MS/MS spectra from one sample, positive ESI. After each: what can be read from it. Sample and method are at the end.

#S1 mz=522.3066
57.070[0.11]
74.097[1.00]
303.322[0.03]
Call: Best ion formula, uncertain: C28H44NO8+. RT = 472 s.
Annotated peaks: 57.070 = C4H9+ | 74.097 = C4H12N+

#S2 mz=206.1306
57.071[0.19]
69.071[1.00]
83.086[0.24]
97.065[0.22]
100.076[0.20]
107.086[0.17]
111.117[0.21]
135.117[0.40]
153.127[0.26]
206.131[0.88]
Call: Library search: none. No formula scored well. Fragments with one fitting formula: 153.127 C10H17O+, 135.117 C10H15+, 111.117 C8H15+, 107.086 C8H11+, 100.076 C5H10NO+, 97.065 C6H9O+, 83.086 C6H11+, 69.071 C5H9+. RT = 473 s

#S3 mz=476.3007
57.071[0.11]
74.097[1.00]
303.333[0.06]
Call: Best ion formula, uncertain: C27H42NO6+. A better scan would help confirm this. RT = 473 s.
Annotated peaks: 57.071 = C4H9+ | 74.097 = C4H12N+

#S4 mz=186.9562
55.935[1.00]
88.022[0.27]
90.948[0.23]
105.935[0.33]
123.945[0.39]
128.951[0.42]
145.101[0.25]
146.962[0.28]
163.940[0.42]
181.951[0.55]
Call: Reads as inorganic or metal-containing ion. RT = 474 s

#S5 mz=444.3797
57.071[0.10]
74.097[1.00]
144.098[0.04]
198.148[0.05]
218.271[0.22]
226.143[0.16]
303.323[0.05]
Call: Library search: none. Candidate ion formulas, none certain: C24H50N3O4+ (35% of fragment height). Fragments with one fitting formula: 74.097 C4H12N+. RT = 475 s

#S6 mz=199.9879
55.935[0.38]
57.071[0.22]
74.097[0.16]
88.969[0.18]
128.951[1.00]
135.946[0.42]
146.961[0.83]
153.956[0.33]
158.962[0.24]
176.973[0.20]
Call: Reads as inorganic or metal-containing ion. RT = 476 s

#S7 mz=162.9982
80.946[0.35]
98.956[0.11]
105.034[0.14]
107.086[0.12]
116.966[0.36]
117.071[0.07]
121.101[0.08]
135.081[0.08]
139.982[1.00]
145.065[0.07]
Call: Reads as inorganic or metal-containing ion. A better scan would help confirm this. RT = 477 s

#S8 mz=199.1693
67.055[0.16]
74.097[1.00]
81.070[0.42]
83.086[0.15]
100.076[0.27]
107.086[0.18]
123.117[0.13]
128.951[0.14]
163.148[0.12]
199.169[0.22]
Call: Ion formula C12H23O2+; adduct and structure open. RT = 478 s

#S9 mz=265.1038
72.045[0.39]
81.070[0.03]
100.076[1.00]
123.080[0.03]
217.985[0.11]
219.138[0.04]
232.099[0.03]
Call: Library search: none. Candidate ion formulas, none certain: C10H21N2O2S2+ (55% of fragment height). Fragments with one fitting formula: 100.076 C5H10NO+, 72.045 C3H6NO+. RT = 481 s

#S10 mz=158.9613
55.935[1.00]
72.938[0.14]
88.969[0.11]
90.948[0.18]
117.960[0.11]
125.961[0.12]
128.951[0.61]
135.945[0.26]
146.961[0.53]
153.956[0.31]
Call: Reads as inorganic or metal-containing ion. RT = 483 s

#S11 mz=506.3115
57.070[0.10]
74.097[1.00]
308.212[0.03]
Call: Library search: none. Candidate ion formulas, none certain: C28H44NO7+ (72% of fragment height). Under C28H44NO7+: fragments: 74.097 C4H12N+, 57.070 C4H9+. RT = 484 s

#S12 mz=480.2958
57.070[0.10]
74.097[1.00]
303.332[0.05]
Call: Best ion formula, uncertain: C26H42NO7+. A better scan would help confirm this. RT = 485 s.
Annotated peaks: 57.070 = C4H9+ | 74.097 = C4H12N+

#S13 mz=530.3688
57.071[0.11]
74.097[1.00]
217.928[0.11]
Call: Best ion formula, uncertain: C28H52NO8+. This ion alone may not settle the call. RT = 485 s.
Annotated peaks: 57.071 = C4H9+ | 74.097 = C4H12N+

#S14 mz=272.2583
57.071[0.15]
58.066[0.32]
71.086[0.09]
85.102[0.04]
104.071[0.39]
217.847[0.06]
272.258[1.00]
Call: Likely 2-(Dodecyldimethylammonio)acetate, CCCCCCCCCCCC[N+](C)(C)CC(=O)[O-] or a close isomer (C16H33NO2, [M+H]+). Likely class: Carboxylic acids and derivatives. RT = 485 s.
Annotated peaks: 57.071 = C4H9+ | 58.066 = C3H8N+ | 71.086 = C5H11+ | 85.102 = C6H13+ | 104.071 = C4H10NO2+ | 272.258 = C16H34NO2+ (precursor)
Structure candidates for C16H33NO2 [M+H]+, most likely first: 2-(Dodecyldimethylammonio)acetate, CCCCCCCCCCCC[N+](C)(C)CC(=O)[O-], p=0.82 | other, p=0.18

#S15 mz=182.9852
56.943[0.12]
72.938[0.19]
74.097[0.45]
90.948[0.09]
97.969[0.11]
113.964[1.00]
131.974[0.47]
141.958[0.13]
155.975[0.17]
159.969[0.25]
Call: Reads as inorganic or metal-containing ion. RT = 489 s

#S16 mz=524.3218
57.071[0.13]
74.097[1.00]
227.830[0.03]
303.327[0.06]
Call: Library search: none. Candidate ion formulas, none certain: C28H46NO8+ (43% of fragment height). Fragments with one fitting formula: 74.097 C4H12N+. RT = 490 s

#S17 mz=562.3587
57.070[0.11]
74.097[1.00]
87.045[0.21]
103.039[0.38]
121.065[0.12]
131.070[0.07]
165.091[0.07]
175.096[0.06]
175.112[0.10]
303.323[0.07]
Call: Best ion formula, uncertain: C28H52NO10+. RT = 490 s.
Annotated peaks: 57.070 = C4H9+ | 87.045 = C4H7O2+ | 103.039 = C4H7O3+ | 121.065 = C8H9O+ | 131.070 = C6H11O3+ | 165.091 = C10H13O2+ | 175.112 = C12H15O+

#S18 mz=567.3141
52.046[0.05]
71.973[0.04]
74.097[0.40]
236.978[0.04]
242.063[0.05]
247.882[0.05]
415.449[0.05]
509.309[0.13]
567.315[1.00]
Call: Best ion formula, uncertain: C28H48NaO10+. This ion alone may not settle the call. RT = 490 s

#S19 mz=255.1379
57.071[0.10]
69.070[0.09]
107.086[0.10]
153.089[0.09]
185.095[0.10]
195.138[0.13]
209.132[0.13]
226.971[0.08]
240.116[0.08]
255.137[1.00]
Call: Ion formula C17H19O2+; adduct and structure open. RT = 490 s.
Annotated peaks: 57.071 = C4H9+ | 69.070 = C5H9+ | 107.086 = C8H11+ | 209.132 = C16H17+ | 255.137 = C17H19O2+ (precursor)

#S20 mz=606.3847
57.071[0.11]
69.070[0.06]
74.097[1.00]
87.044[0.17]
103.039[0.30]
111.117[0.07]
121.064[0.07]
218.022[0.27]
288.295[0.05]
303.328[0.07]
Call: Best ion formula, uncertain: C30H56NO11+. A better scan would help confirm this. RT = 491 s.
Annotated peaks: 57.071 = C4H9+ | 69.070 = C5H9+ | 87.044 = C4H7O2+ | 103.039 = C4H7O3+ | 111.117 = C8H15+ | 121.064 = C8H9O+ | 218.022 = C11H6O5+•

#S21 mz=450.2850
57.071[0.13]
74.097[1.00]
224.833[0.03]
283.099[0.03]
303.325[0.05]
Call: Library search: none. Candidate ion formulas, none certain: C25H40NO6+ (60% of fragment height). Under C25H40NO6+: peaks explained: 74.097 C4H12N+, 57.071 C4H9+. RT = 492 s

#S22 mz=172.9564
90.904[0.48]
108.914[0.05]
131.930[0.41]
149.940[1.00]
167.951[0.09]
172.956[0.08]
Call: Reads as inorganic or metal-containing ion. RT = 493 s

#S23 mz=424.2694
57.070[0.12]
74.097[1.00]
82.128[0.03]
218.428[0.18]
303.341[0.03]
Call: Best ion formula, uncertain: C23H38NO6+. RT = 494 s.
Annotated peaks: 57.070 = C4H9+ | 74.097 = C4H12N+

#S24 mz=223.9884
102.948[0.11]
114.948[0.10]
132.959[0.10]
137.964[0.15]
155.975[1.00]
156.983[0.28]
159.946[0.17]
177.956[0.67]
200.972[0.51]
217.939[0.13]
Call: Reads as inorganic or metal-containing ion. RT = 494 s

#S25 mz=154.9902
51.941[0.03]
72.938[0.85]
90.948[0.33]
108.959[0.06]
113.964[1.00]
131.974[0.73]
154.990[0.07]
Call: Reads as inorganic or metal-containing ion. RT = 494 s

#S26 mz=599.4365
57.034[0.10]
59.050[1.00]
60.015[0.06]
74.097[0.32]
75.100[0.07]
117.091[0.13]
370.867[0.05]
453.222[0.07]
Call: Likely PPG (10), CC(O)COC(C)COC(C)COC(C)COC(C)COC(C)COC(C)COC(C)COC(C)COC(C)CO or a close isomer (C30H62O11, [M+H]+). Likely class: Organooxygen compounds. RT = 496 s.
Annotated peaks: 57.034 = C3H5O+ | 59.050 = C3H7O+ | 117.091 = C6H13O2+
Structure candidates for C30H62O11 [M+H]+, most likely first: PPG (10), CC(O)COC(C)COC(C)COC(C)COC(C)COC(C)COC(C)COC(C)COC(C)COC(C)CO, p=0.45 | CC(O)COC(C)COC(C)COC(C)COC(C)COCC(C)OCC(C)OCC(C)OCC(C)OCC(C)O, p=0.11 | other, p=0.44

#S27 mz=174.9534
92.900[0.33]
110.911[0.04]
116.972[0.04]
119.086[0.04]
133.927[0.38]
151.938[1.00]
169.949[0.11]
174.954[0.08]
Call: Reads as inorganic or metal-containing ion. RT = 498 s

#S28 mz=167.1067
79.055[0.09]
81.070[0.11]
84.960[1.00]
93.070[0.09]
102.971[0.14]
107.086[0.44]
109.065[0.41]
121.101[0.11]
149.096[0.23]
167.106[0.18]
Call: Likely formula C10H14O2 ([M+H]+, ion C10H15O2+). RT = 499 s.
Annotated peaks: 79.055 = C6H7+ | 81.070 = C6H9+ | 93.070 = C7H9+ | 107.086 = C8H11+ | 109.065 = C7H9O+ | 121.101 = C9H13+ | 149.096 = C10H13O+ | 167.106 = C10H15O2+ (precursor)

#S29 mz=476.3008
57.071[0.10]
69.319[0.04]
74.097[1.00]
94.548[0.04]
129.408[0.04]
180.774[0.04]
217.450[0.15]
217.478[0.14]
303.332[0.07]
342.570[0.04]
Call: Best ion formula, uncertain: C27H42NO6+. A better scan would help confirm this. RT = 501 s.
Annotated peaks: 57.071 = C4H9+ | 74.097 = C4H12N+

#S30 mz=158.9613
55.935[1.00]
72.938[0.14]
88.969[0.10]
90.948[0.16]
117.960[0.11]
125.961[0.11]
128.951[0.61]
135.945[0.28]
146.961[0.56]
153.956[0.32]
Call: Reads as inorganic or metal-containing ion. RT = 503 s

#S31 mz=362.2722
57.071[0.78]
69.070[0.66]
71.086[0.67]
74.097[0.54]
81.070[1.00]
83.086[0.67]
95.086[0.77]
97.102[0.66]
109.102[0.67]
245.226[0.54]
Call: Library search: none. No formula scored well. Fragments with one fitting formula: 109.102 C8H13+, 97.102 C7H13+, 95.086 C7H11+, 83.086 C6H11+, 81.070 C6H9+, 74.097 C4H12N+, 71.086 C5H11+, 69.070 C5H9+. RT = 503 s

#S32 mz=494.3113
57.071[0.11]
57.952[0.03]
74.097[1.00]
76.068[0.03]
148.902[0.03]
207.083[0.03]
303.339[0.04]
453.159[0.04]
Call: Best ion formula, uncertain: C27H44NO7+. This ion alone may not settle the call. RT = 505 s.
Annotated peaks: 57.071 = C4H9+ | 74.097 = C4H12N+

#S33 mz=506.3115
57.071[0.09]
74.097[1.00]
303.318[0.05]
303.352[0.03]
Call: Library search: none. No formula scored well. Fragments with one fitting formula: 74.097 C4H12N+, 57.071 C4H9+. RT = 505 s

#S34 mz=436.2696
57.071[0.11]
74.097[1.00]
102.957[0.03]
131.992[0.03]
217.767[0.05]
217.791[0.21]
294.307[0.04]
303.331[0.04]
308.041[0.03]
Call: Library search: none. Candidate ion formulas, none certain: C24H38NO6+ (34% of fragment height). Fragments with one fitting formula: 74.097 C4H12N+. RT = 506 s

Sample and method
Source given for the study: environmental samples
Mass spectrometer: Q Exactive
Preparation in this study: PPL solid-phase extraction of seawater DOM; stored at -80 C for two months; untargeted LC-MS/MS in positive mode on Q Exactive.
Sample: method: LC-MS/MS positive mode, Q Exactive; setting: shipboard incubation experiment; material: seawater dissolved organic matter (PPL extract)
Project: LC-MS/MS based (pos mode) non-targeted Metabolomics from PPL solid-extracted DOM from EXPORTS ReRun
Tags: dom, EXPORTS, Marine Metabolomics
Repository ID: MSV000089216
